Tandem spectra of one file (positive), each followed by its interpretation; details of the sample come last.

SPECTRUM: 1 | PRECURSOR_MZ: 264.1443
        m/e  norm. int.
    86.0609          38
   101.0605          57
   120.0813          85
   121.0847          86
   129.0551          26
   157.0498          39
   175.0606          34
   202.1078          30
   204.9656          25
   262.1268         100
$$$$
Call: Tentative composition C11H22NO6+. This ion alone may not settle the call. tR 3.3 min.

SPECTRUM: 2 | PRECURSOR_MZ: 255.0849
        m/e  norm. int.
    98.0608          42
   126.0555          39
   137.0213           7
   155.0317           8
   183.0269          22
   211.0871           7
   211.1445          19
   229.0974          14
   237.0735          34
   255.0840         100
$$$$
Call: Small ions: 126.0555 C6H8NO2+, 98.0608 C5H8NO+. tR 3.3 min.

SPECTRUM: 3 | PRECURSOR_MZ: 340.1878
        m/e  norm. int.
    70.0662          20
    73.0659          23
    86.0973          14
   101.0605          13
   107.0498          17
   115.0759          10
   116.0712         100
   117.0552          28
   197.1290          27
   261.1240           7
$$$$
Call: Small ions: 117.0552 C5H9O3+, 116.0712 C5H10NO2+, 115.0759 C6H11O2+, 107.0498 C7H7O+, 101.0605 C5H9O2+, 86.0973 C5H12N+. tR 3.3 min.

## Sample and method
Organism or sample type: Fusarium fujikuroi
MS platform: Q Exactive
Sample: material: culture extract; treatment: conditioned medium of R. solanacearum GMI1000 (ralsolamycin producer); medium: low-nitrogen ICI medium (6 mM NH4NO3)
Dataset: Fusarium
Keywords: Co-Culture 10% ICI 100% ICI
MassIVE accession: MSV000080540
